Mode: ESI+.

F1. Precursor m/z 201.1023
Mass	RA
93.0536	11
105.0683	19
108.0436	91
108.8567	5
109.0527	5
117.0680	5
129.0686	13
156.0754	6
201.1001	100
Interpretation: Ranked ion formulas (unconfirmed): C12H13N2O+ (score 0.89, explains 39%). If right, neutral C12H12N2O, [M+H]+. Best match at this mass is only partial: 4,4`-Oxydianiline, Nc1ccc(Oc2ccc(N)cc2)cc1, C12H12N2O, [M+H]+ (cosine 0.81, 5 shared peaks). RT = 103.9 min

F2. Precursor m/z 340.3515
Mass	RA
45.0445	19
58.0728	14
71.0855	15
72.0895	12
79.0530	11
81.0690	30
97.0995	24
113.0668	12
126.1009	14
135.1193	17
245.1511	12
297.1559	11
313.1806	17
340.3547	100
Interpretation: Small ions: 71.0855 C5H11+. No formula scored well. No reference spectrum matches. RT = 104.4 min

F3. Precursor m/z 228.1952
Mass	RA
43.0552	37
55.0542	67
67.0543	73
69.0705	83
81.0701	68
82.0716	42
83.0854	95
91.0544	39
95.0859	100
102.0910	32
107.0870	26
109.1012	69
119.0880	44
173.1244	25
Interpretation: C13H26NO2+; most likely C13H25NO2 as [M+H]+. No structure assigned. Likely class: Fatty Acyls. RT = 107.6 min.
Annotated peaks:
109.1012 C8H13+
102.0910 C5H12NO+
95.0859 C7H11+
91.0544 C7H7+
83.0854 C6H11+
81.0701 C6H9+
69.0705 C5H9+
67.0543 C5H7+
55.0542 C4H7+
43.0552 C3H7+

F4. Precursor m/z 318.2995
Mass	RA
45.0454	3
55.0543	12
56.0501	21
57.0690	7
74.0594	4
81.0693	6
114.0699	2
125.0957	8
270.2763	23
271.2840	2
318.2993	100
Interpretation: Ion formula probably C18H40NO3+. RT = 111.5 min.
Annotated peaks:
318.2993 precursor
125.0957 C8H13O+
81.0693 C6H9+
74.0594 C3H8NO+
57.0690 C4H9+
56.0501 C3H6N+
55.0543 C4H7+
Structure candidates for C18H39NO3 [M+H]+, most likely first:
19% N,N-bis(2-hydroxyethyl)tetradecan-1-amine oxide, CCCCCCCCCCCCCC[N+]([O-])(CCO)CCO
81% other

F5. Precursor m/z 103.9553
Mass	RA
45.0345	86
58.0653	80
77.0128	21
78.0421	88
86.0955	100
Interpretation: No formula scored well. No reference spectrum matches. RT = 113.4 min

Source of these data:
Organism or sample type: Homo sapiens
Acquired on: 6545 Q-TOF LC/MS
Study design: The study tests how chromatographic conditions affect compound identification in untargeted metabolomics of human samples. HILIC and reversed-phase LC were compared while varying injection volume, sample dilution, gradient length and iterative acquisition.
Dose: 15 uL injection
Study: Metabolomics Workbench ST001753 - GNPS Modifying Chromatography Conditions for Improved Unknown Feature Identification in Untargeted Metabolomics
Keywords: GNPS
